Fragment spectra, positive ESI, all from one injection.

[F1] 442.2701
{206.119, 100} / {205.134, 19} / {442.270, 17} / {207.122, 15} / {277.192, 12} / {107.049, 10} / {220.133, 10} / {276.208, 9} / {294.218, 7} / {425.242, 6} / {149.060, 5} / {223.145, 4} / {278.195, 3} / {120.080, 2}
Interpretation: C25H36N3O4+; most likely C25H35N3O4 as [M+H]+. No structure assigned. Likely class: Phenols. (p = 0.88). Retention 2.0 min.
Annotated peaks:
  107.049 C7H7O+
  149.060 C9H9O2+
  205.134 C12H17N2O+
  206.119 C12H16NO2+
  220.133 C13H18NO2+
  223.145 C12H19N2O2+
  276.208 C16H26N3O+
  277.192 C16H25N2O2+
  294.218 C16H28N3O2+
  425.242 C25H33N2O4+ loss of NH3
  442.270 C25H36N3O4+ (precursor)
Chance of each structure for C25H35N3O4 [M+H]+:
  NCCCCN(CCCNC(=O)CCc1ccc(O)cc1)C(=O)CCc1ccc(O)cc1 (in silico), p=0.11
  O=C(CCc1ccc(O)cc1)NCCCCNCCCNC(=O)CCc1ccc(O)cc1 (in silico), p=0.05
  not listed, p=0.84

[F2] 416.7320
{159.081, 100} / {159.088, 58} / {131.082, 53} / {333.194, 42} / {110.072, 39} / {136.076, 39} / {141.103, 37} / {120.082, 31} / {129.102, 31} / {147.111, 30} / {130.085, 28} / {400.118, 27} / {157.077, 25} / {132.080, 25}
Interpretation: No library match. No confident formula. Fragments with one fitting formula: 141.103 C7H13N2O+, 120.082 C8H10N+. Possible markers: 120.082 (phenylalanine immonium). Retention 2.0 min.

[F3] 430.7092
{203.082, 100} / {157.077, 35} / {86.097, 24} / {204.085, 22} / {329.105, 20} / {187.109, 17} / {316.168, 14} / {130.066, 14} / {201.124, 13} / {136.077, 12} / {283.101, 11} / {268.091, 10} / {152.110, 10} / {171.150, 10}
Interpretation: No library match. No confident formula. Fragments with one fitting formula: 136.077 C8H10NO+, 130.066 C9H8N+, 86.097 C5H12N+. Possible markers: 86.097 (leucine or isoleucine immonium). Retention 2.0 min.

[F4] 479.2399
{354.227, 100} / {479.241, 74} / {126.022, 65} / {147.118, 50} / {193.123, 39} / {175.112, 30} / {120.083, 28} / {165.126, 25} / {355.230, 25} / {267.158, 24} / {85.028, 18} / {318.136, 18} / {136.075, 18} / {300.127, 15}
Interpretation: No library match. No confident formula. Fragments with one fitting formula: 147.118 C11H15+. Retention 2.0 min.

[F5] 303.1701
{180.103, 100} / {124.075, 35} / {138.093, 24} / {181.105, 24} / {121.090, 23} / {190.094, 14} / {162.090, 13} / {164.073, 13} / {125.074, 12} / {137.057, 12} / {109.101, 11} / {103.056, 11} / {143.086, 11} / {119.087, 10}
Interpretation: Best ion formula, uncertain: C17H23N2O3+. (p = 0.56). Retention 2.0 min.
Annotated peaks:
  103.056 C8H7+
  109.101 C8H13+
  119.087 C9H11+
  121.090 C8H11N+•
  124.075 C7H10NO+
  138.093 C8H12NO+
  143.086 C11H11+
  180.103 C10H14NO2+

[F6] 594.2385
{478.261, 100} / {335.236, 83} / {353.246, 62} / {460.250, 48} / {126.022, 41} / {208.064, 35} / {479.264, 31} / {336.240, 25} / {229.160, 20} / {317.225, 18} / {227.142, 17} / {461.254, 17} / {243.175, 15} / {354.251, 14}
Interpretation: C26H44NO10S2+; most likely C26H43NO10S2 as [M+H]+. No structure assigned. (p = 0.85). Retention 2.0 min.
Annotated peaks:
  126.022 C2H8NO3S+
  208.064 C7H14NO4S+
  227.142 C16H19O+
  229.160 C16H21O+
  243.175 C17H23O+
  317.225 C24H29+
  335.236 C24H31O+
  353.246 C24H33O2+
  460.250 C23H40O7S+•
Chance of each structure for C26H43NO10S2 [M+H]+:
  CC(CCC(=O)NCCS(=O)(=O)O)C1CCC2C3C(=O)CC4CC(OS(=O)(=O)O)CCC4(C)C3CC(O)C12C (in silico), p=0.04
  CC(CCC(=O)NCCS(=O)(=O)O)C1CCC2C3C(OS(=O)(=O)O)CC4CC(=O)CCC4(C)C3CC(O)C12C (in silico), p=0.03
  CC(CCC(=O)NCCS(=O)(=O)O)C1CCC2C3C(O)CC4CC(=O)CCC4(C)C3CC(OS(=O)(=O)O)C12C (in silico), p=0.03
  not listed, p=0.90

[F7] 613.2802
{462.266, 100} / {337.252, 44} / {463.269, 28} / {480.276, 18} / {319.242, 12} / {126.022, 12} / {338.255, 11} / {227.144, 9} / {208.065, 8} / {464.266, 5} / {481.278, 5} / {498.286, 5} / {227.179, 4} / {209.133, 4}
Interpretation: [M+NH4]+ of C26H45NO10S2; a weak lead is 3-Sulfocholyltaurine, CC(CCC(=O)NCCS(=O)(=O)O)C1CCC2C3C(O)CC4CC(OS(=O)(=O)O)CCC4(C)C3CC(O)C12C or something close to it. (p = 0.52). Retention 2.1 min.
Annotated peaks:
  126.022 C2H8NO3S+
  208.065 C7H14NO4S+
  227.144 C16H19O+
  227.179 C17H23+
Chance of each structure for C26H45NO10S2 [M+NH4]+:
  3-Sulfocholyltaurine, CC(CCC(=O)NCCS(=O)(=O)O)C1CCC2C3C(O)CC4CC(OS(=O)(=O)O)CCC4(C)C3CC(O)C12C, p=0.28
  CC(CCC(=O)NCCS(=O)(=O)O)C1CCC2C3C(OS(=O)(=O)O)CC4CC(O)CCC4(C)C3CC(O)C12C, p=0.14
  CC(CCC(=O)NCCS(=O)(=O)O)C1CCC2C3C(O)CC4CC(O)CCC4(C)C3CC(OS(=O)(=O)O)C12C (in silico), p=0.03
  not listed, p=0.55

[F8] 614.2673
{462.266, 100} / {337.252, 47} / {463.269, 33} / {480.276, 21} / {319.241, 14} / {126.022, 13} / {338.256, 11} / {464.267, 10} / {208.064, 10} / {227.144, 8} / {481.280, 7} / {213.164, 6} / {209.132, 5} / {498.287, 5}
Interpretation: Best ion formula, uncertain: C26H48NO11S2+. This ion alone may not settle the call. (p = 0.50). Retention 2.1 min.
Annotated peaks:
  126.022 C2H8NO3S+
  208.064 C7H14NO4S+
  209.132 C16H17+
  213.164 C16H21+
  227.144 C16H19O+
  319.241 C24H31+
  337.252 C24H33O+

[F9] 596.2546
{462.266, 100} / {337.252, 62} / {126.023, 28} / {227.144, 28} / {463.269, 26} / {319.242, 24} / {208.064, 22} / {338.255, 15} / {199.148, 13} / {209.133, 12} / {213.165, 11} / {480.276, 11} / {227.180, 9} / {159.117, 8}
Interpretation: [M+H]+ of C26H45NO10S2; a weak lead is 3-Sulfocholyltaurine, CC(CCC(=O)NCCS(=O)(=O)O)C1CCC2C3C(O)CC4CC(OS(=O)(=O)O)CCC4(C)C3CC(O)C12C or something close to it. (p = 0.53). Retention 2.1 min.
Annotated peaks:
  126.023 C2H8NO3S+
  159.117 C12H15+
  199.148 C15H19+
  208.064 C7H14NO4S+
  209.133 C16H17+
  213.165 C16H21+
  227.144 C16H19O+
  227.180 C17H23+
  319.242 C24H31+
  337.252 C24H33O+
Chance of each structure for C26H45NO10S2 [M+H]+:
  3-Sulfocholyltaurine, CC(CCC(=O)NCCS(=O)(=O)O)C1CCC2C3C(O)CC4CC(OS(=O)(=O)O)CCC4(C)C3CC(O)C12C, p=0.40
  CC(CCC(=O)NCCS(=O)(=O)O)C1CCC2C3C(OS(=O)(=O)O)CC4CC(O)CCC4(C)C3CC(O)C12C, p=0.13
  CC(CCC(=O)NCCS(=O)(=O)O)C1CCC2C3C(OS(=O)(=O)O)C(O)C4CC(O)CCC4(C)C3CCC12C, p=0.06
  not listed, p=0.41

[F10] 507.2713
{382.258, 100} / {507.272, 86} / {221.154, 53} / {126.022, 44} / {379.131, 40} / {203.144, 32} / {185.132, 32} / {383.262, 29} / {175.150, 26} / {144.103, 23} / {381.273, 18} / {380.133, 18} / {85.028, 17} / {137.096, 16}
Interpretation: Best ion formula, uncertain: C23H43N2O8S+. (p = 0.69). Retention 2.1 min.
Annotated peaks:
  85.028 C4H5O2+
  126.022 C2H8NO3S+
  137.096 C9H13O+
  144.103 C7H14NO2+
  175.150 C13H19+
  185.132 C14H17+
  203.144 C14H19O+
  221.154 C14H21O2+
  379.131 C15H25NO8S+•
  382.258 C21H36NO5+
  507.272 C23H43N2O8S+ (precursor)
Chance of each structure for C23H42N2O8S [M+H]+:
  C[N+](C)(C)CC(CC(=O)[O-])OC(=O)CCCCCCCC=CCCCC(=O)NCCS(=O)(=O)O (in silico), p=0.18
  not listed, p=0.82

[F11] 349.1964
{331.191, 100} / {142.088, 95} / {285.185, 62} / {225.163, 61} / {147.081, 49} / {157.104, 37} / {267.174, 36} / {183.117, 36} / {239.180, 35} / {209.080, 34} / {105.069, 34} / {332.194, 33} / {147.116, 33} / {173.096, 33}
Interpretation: Best ion formula, uncertain: C21H27F2O2+. (p = 0.68). Retention 2.1 min.
Annotated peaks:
  105.069 C8H9+
  157.104 C9H14FO+
  173.096 C12H13O+
  183.117 C14H15+
  225.163 C17H21+
  267.174 C19H23O+ loss of C2H4F2O
  285.185 C19H25O2+ loss of C2H2F2
Chance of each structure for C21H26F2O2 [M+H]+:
  Cc1ccc(C23CC4CC(CC(COC(=O)C(C)(F)F)(C4)C2)C3)cc1, p=0.44
  not listed, p=0.56

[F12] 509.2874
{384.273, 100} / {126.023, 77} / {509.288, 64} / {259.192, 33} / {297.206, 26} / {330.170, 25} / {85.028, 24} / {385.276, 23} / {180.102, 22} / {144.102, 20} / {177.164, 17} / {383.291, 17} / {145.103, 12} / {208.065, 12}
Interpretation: C23H45N2O8S+; most likely C23H44N2O8S as [M+H]+. No structure assigned. (p = 0.87). Retention 2.2 min.
Annotated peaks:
  85.028 C4H5O2+
  126.023 C2H8NO3S+
  144.102 C7H14NO2+
  145.103 C11H13+
  177.164 C13H21+
  180.102 C10H14NO2+
  208.065 C7H14NO4S+
  259.192 C14H27O4+
  297.206 C17H29O4+
  330.170 C16H26O7+•
  383.291 C21H39N2O4+
  384.273 C21H38NO5+
  509.288 C23H45N2O8S+ (precursor)
Chance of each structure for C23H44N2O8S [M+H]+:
  C[N+](C)(C)CC(CC(=O)[O-])OC(=O)CCCCCCCCCCCCC(=O)NCCS(=O)(=O)O (in silico), p=0.22
  not listed, p=0.78

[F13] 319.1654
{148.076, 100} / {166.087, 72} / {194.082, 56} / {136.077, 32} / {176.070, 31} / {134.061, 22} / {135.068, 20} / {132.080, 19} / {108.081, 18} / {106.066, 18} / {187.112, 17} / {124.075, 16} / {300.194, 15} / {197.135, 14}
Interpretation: C17H23N2O4+; most likely C17H22N2O4 as [M+H]+. No structure assigned. A better scan would help confirm this. (p = 0.73). Retention 2.2 min.
Annotated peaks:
  106.066 C7H8N+
  108.081 C7H10N+
  124.075 C7H10NO+
  134.061 C8H8NO+
  135.068 C8H9NO+•
  136.077 C8H10NO+
  148.076 C9H10NO+
  166.087 C9H12NO2+
  176.070 C10H10NO2+
  187.112 C13H15O+
  194.082 C10H12NO3+

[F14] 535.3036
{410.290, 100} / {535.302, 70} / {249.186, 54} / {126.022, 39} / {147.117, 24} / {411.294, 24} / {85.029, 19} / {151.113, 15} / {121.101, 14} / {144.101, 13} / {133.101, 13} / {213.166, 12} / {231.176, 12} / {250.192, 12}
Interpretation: C25H47N2O8S+; most likely C25H46N2O8S as [M+H]+. No structure assigned. (p = 0.80). Retention 2.3 min.
Annotated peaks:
  85.029 C4H5O2+
  121.101 C9H13+
  126.022 C2H8NO3S+
  133.101 C10H13+
  147.117 C11H15+
  151.113 C10H15O+
  213.166 C16H21+
  231.176 C16H23O+
  249.186 C16H25O2+
  410.290 C23H40NO5+
  535.302 C25H47N2O8S+ (precursor)
Chance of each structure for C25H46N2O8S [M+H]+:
  C[N+](C)(C)CC(CC(=O)[O-])OC(=O)CCCCCCCC=CCCCCCC(=O)NCCS(=O)(=O)O (in silico), p=0.22
  not listed, p=0.78

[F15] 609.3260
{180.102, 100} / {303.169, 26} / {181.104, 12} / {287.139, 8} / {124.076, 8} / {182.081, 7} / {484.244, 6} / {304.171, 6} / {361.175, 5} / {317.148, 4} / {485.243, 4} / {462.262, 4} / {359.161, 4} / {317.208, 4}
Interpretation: C33H45N4O7+; most likely C33H44N4O7 as [M+H]+. No structure assigned. (p = 0.83). Retention 2.3 min.
Annotated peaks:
  124.076 C7H10NO+
  180.102 C10H14NO2+
  182.081 C9H12NO3+
  287.139 C16H19N2O3+
  484.244 C26H34N3O6+
Chance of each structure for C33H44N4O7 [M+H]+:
  CCC1=C(C)C(Cc2[nH]c(Cc3[nH]c(CC4NC(=O)C(C)=C4CCO)c(C)c3CCC(=O)O)c(CCC(=O)O)c2C)NC1=O, p=0.30
  CC=C1C(=O)NC(Cc2[nH]c(Cc3[nH]c(=CC4NC(=O)C(C)C4CC)c(=CO)c3CCC(=O)O)c(CCC(=O)O)c2C)C1C, p=0.04
  CCC1C(=O)NC(Cc2[nH]c(Cc3[nH]c(C=C4NC(=O)C(C)C4CC)c(C)c3CCC(=O)O)c(CCC(=O)O)c2C)C1=CO, p=0.04
  not listed, p=0.62

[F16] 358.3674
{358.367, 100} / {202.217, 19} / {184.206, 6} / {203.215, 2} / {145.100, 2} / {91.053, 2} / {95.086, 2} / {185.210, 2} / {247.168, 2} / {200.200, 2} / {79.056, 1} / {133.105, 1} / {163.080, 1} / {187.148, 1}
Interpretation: Best ion formula, uncertain: C22H48NO2+. (p = 0.80). Retention 2.4 min.
Annotated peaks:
  95.086 C7H11+
  184.206 C12H26N+
  200.200 C12H26NO+
  202.217 C12H28NO+
  358.367 C22H48NO2+ (precursor)

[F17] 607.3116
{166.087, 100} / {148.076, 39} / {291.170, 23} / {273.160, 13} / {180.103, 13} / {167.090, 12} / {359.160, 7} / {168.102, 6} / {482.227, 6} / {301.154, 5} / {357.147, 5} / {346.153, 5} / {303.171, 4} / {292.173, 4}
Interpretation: C33H43N4O7+; most likely C33H42N4O7 as [M+H]+. No structure assigned. (p = 0.71). Retention 2.4 min.
Annotated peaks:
  148.076 C9H10NO+
  166.087 C9H12NO2+
  168.102 C9H14NO2+
  180.103 C10H14NO2+
  273.160 C16H21N2O2+
  291.170 C16H23N2O3+
  301.154 C17H21N2O3+
  303.171 C17H23N2O3+
  357.147 C19H21N2O5+
  359.160 C19H23N2O5+
  482.227 C26H32N3O6+

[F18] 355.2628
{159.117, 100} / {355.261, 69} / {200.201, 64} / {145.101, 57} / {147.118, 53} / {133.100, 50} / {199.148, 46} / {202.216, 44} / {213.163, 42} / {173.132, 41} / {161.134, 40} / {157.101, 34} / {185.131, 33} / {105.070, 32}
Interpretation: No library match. No confident formula. Fragments with one fitting formula: 159.117 C12H15+, 157.101 C12H13+, 147.118 C11H15+, 145.101 C11H13+, 105.070 C8H9+. Retention 2.4 min.

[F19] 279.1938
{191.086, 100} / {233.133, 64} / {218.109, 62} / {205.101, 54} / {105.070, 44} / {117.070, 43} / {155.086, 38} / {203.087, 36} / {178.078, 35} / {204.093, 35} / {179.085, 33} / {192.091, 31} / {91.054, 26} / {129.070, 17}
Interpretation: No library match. No confident formula. Fragments with one fitting formula: 117.070 C9H9+, 105.070 C8H9+, 91.054 C7H7+. Possible markers: 91.054 (benzyl or tropylium). Retention 2.5 min.

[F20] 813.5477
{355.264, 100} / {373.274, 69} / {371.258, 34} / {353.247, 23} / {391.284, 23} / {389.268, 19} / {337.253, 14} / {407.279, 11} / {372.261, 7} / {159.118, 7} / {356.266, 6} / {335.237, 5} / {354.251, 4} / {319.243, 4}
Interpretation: Best ion formula, uncertain: C48H77O10+. A better scan would help confirm this. (p = 0.80). Retention 2.5 min.
Annotated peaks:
  159.118 C12H15+
  335.237 C24H31O+
  337.253 C24H33O+
  353.247 C24H33O2+
  355.264 C24H35O2+
  371.258 C24H35O3+
  373.274 C24H37O3+
  389.268 C24H37O4+
  391.284 C24H39O4+
  407.279 C24H39O5+
Chance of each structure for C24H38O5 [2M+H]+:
  CC(CCC(=O)O)C1CCC2C3C(O)C(=O)C4CC(O)CCC4(C)C3CCC12C, p=0.10
  not listed, p=0.90

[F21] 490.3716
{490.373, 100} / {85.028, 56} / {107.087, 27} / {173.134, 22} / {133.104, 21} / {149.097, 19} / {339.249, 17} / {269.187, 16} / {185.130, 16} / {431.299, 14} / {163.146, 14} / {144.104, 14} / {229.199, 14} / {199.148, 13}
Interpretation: Best ion formula, uncertain: C26H52NO7+. A better scan would help confirm this. Retention 2.6 min.

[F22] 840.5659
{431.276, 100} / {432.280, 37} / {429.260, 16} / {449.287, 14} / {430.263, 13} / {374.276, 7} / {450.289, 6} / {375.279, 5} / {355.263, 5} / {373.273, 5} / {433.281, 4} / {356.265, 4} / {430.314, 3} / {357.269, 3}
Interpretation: Best ion formula, uncertain: C48H80NaO10+. What was isolated is the M+1 isotope of that ion. (p = 0.90). Retention 2.7 min.

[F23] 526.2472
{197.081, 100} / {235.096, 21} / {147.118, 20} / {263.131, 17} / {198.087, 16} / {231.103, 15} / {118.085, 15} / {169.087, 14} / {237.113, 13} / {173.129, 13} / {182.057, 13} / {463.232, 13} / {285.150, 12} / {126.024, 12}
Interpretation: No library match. No confident formula. Retention 2.7 min.

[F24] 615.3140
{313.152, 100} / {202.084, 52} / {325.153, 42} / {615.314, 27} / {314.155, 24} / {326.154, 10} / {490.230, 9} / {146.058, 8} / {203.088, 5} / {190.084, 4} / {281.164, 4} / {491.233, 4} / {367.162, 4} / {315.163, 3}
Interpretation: Likely Urobilinogen, CCC1=C(C)C(Cc2[nH]c(Cc3[nH]c(CC4NC(=O)C(C)=C4CC)c(C)c3CCC(=O)O)c(CCC(=O)O)c2C)NC1=O (C33H44N4O6, [M+Na]+). Likely class: Tetrapyrroles and derivatives. (p = 0.71). Retention 2.7 min.
Annotated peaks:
  146.058 C7H9NNaO+
  190.084 C9H13NNaO2+
  202.084 C10H13NNaO2+
  490.230 C26H33N3NaO5+
  615.314 C33H44N4NaO6+ (precursor)
Chance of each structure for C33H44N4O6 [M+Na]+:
  Urobilinogen, CCC1=C(C)C(Cc2[nH]c(Cc3[nH]c(CC4NC(=O)C(C)=C4CC)c(C)c3CCC(=O)O)c(CCC(=O)O)c2C)NC1=O, p=0.71
  CCC1=C(C)C(Cc2[nH]c(Cc3[nH]c(CC4NC(=O)C(CC)=C4C)c(C)c3CCC(=O)O)c(CCC(=O)O)c2C)NC1=O, p=0.08
  not listed, p=0.21

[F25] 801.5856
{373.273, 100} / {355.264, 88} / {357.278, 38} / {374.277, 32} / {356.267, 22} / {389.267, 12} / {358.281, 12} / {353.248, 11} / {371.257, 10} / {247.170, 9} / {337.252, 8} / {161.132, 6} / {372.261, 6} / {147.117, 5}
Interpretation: Best ion formula, uncertain: C48H81O9+. A better scan would help confirm this. (p = 0.75). Retention 2.7 min.
Annotated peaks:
  147.117 C11H15+
  161.132 C12H17+
  247.170 C16H23O2+
  337.252 C24H33O+
  353.248 C24H33O2+
  355.264 C24H35O2+
  357.278 C24H37O2+
  371.257 C24H35O3+
  373.273 C24H37O3+

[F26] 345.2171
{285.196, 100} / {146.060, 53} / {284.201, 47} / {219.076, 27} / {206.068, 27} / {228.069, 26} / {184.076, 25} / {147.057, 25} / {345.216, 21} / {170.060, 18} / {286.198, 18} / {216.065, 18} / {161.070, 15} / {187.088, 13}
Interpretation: C20H29N2O3+; most likely C20H28N2O3 as [M+H]+. No structure assigned. (p = 0.82). Retention 2.8 min.
Annotated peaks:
  146.060 C9H8NO+
  170.060 C11H8NO+
  184.076 C12H10NO+
  187.088 C11H11N2O+
  206.068 C10H10N2O3+•
  216.065 C12H10NO3+
  219.076 C11H11N2O3+
  284.201 C19H26NO+ loss of CH3NO2
  285.196 C18H25N2O+ loss of C2H4O2
  345.216 C20H29N2O3+ (precursor)

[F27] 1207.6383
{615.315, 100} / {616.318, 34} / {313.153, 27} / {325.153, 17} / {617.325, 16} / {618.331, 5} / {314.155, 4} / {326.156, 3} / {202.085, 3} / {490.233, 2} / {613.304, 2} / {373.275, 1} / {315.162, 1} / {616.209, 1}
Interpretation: Composition C66H88N8NaO12+; not identified further. Some main peaks are unassigned, so the spectrum may be mixed. Retention 2.8 min.

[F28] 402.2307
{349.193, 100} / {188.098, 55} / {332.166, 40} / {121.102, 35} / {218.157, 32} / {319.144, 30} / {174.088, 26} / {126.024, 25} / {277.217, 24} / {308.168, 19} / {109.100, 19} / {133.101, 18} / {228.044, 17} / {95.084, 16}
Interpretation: Tentatively the lipid FA 18:3;O amide of taurine (C20H35NO5S, [M+H]+). A better scan would help confirm this. (p = 0.55). Retention 2.8 min.
Annotated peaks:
  109.100 C8H13+
  121.102 C9H13+
  133.101 C10H13+
  218.157 C11H24NOS+
  277.217 C18H29O2+
  308.168 C17H26NO2S+ loss of C3H10O3

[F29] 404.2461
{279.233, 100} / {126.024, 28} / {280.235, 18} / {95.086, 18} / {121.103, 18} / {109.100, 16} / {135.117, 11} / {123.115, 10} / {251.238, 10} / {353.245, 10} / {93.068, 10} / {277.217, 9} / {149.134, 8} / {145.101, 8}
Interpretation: Composition C20H38NO5S+; not identified further. Likely class: Fatty Acyls. A better scan would help confirm this. (p = 0.96). Retention 2.9 min.
Annotated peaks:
  95.086 C7H11+
  135.117 C10H15+
  145.101 C11H13+
  251.238 C17H31O+
  277.217 C18H29O2+
  279.233 C18H31O2+

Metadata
Species: Mus musculus
Acquired on: impact
Study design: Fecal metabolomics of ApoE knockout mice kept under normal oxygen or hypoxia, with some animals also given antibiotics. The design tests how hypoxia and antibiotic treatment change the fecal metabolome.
Material: feces
Genotype: ApoE knockout
Study: ApoE-Knockout Mice Hypoxia Antibiotics
